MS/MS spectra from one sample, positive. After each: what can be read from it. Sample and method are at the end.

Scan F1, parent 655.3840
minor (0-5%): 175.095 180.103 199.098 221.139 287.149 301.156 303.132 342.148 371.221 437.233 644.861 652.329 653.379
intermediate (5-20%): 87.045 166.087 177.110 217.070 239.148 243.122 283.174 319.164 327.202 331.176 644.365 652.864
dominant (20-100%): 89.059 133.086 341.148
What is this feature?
Low-mass fragments fit 133.086 C6H13O3+, 89.059 C4H9O2+. It comes off at 3.5 min.

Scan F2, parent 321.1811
intermediate (5-20%): 124.075 [C7H10NO+ (C10H15NO3 lost)] 134.060 [C8H8NO+ (C9H17NO3 lost)] 149.080 167.089 169.106 195.087 197.100 274.164 302.160 304.171
dominant (20-100%): 108.081 [C7H10N+] 126.092 [C7H12NO+ (C10H13NO3 lost)] 136.076 [C8H10NO+ (C9H15NO3 lost)] 148.075 [C9H10NO+ (C8H15NO3 lost)] 150.091 [C9H12NO+ (C8H13NO3 lost)] 166.086 [C9H12NO2+ (C8H13NO2 lost)] 168.101 [C9H14NO2+ (C8H11NO2 lost)] 178.086 [C10H12NO2+ (C7H13NO2 lost)] 194.081 [C10H12NO3+ (C7H13NO lost)] 196.096 [C10H14NO3+ (C7H11NO lost)] 273.159 [C16H21N2O2+ (CH4O2 lost)] 275.176 [C16H23N2O2+ (CH2O2 lost)] 291.172 293.184 301.153 303.170 [C17H23N2O3+ (H2O lost)] 319.164 321.180 [precursor]
What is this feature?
Ion formula C17H25N2O4+; adduct and structure open. This scan alone may not settle the call. (p = 0.91). It comes off at 3.5 min.

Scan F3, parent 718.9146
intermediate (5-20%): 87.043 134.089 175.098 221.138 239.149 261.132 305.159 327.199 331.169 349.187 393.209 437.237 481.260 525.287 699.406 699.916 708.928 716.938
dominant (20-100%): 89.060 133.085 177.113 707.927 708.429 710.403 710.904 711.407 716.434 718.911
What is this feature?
Low-mass fragments fit 89.060 C4H9O2+, 87.043 C4H7O2+. It comes off at 3.5 min.

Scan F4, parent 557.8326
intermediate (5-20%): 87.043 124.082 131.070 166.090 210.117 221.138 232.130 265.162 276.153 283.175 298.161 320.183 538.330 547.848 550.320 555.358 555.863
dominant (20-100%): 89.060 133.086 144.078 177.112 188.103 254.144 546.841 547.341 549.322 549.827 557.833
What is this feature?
Low-mass fragments fit 133.086 C6H13O3+, 89.060 C4H9O2+. It comes off at 3.5 min.

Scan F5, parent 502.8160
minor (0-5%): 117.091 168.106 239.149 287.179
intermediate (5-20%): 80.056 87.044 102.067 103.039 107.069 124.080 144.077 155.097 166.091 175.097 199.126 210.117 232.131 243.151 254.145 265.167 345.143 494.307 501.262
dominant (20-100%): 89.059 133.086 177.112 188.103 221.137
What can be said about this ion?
Low-mass fragments fit 133.086 C6H13O3+, 103.039 C4H7O3+, 89.059 C4H9O2+, 87.044 C4H7O2+. It comes off at 3.5 min.

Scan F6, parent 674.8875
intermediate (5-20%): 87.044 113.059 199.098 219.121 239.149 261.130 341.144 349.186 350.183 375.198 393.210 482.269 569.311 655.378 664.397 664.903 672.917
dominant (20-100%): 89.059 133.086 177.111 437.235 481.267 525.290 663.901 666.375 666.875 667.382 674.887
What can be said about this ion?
Low-mass fragments fit 133.086 C6H13O3+, 89.059 C4H9O2+, 87.044 C4H7O2+. It comes off at 3.5 min.

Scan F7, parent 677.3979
intermediate (5-20%): 87.043 [C4H7O2+] 90.064 111.044 [C6H7O2+] 131.069 [C6H11O3+] 134.086 155.070 [C8H11O3+] 175.096 [C8H15O4+] 221.137 [C10H21O5+] 239.153 243.121 283.175 [C12H27O7+] 287.144 321.179 331.176 [C16H27O7+] 404.236 415.253 [C18H39O10+] 419.232 437.230 551.305 666.366 666.869 667.371 674.863 675.374 675.894
dominant (20-100%): 89.059 [C4H9O2+] 133.085 [C6H13O3+] 177.111 [C8H17O4+]
Which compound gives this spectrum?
Tentative composition C30H61O16+. This scan alone may not settle the call. (p = 0.69). It comes off at 3.5 min.

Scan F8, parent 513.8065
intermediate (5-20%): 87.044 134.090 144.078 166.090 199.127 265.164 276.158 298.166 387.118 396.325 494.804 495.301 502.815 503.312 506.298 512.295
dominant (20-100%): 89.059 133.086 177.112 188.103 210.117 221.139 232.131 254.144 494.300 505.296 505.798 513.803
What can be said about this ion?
Low-mass fragments fit 133.086 C6H13O3+, 89.059 C4H9O2+, 87.044 C4H7O2+. It comes off at 3.5 min.

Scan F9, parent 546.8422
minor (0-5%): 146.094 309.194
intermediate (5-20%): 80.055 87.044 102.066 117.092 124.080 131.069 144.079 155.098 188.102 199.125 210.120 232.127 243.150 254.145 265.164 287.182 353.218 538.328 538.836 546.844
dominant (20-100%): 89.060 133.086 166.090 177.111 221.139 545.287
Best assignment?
Low-mass fragments fit 133.086 C6H13O3+, 102.066 C3H8N3O+, 89.060 C4H9O2+, 87.044 C4H7O2+. It comes off at 3.5 min.

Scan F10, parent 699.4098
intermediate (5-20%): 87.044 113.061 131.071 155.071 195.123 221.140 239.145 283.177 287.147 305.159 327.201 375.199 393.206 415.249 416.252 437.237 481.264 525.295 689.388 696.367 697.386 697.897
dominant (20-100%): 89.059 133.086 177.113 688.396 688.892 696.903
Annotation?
Low-mass fragments fit 133.086 C6H13O3+, 131.071 C6H11O3+, 89.059 C4H9O2+, 87.044 C4H7O2+. It comes off at 3.5 min.

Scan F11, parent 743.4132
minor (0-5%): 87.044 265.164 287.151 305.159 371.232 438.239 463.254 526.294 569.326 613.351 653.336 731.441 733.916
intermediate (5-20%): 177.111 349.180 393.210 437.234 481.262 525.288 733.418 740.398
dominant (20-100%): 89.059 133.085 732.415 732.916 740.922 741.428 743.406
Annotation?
Low-mass fragments fit 89.059 C4H9O2+, 87.044 C4H7O2+. It comes off at 3.6 min.

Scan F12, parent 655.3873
intermediate (5-20%): 87.044 [C4H7O2+] 151.095 [C6H15O4+] 196.101 221.137 239.149 [C10H23O6+] 243.123 243.151 265.166 273.161 287.150 [C14H23O6+] 293.188 316.182 [C23H24O+•] 319.162 331.170 371.228 [C16H35O9+] 375.212 415.253 [C18H39O10+] 641.343 644.356
dominant (20-100%): 89.059 [C4H9O2+] 133.087 [C6H13O3+] 166.085 168.100 177.112 [C8H17O4+] 194.079 303.168 321.180 341.150
Identity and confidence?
Tentative composition C31H59O14+. This scan alone may not settle the call. (p = 0.70). It comes off at 3.5 min.

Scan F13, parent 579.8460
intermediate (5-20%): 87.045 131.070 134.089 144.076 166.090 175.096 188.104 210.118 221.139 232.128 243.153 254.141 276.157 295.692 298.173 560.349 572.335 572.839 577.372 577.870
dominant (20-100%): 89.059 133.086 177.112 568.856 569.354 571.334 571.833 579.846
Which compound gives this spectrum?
Low-mass fragments fit 144.076 C5H10N3O2+, 133.086 C6H13O3+, 131.070 C6H11O3+, 89.059 C4H9O2+, 87.045 C4H7O2+. It comes off at 3.6 min.

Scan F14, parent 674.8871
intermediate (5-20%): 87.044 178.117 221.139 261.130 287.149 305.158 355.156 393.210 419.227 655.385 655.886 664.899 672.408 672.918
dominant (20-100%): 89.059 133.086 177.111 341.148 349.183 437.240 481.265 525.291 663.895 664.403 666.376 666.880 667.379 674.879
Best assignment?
Low-mass fragments fit 133.086 C6H13O3+, 89.059 C4H9O2+, 87.044 C4H7O2+. It comes off at 3.5 min.

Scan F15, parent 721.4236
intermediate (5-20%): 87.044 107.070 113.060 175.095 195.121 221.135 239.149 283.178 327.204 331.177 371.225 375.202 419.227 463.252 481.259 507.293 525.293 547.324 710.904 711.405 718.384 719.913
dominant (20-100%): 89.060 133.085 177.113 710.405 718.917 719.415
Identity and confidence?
Low-mass fragments fit 113.060 C6H9O2+, 107.070 C4H11O3+, 89.060 C4H9O2+, 87.044 C4H7O2+. It comes off at 3.6 min.

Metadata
Source: Homo sapiens
Mass spectrometer: maXis
Study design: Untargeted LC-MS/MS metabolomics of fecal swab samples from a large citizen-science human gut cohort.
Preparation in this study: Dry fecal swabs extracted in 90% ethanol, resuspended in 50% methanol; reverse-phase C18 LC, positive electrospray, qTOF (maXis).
Material: feces
Extract: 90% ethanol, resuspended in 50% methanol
Clinical group: unhealthy (not otherwise specified)
Project: AmericanGut3K dataset
Accession: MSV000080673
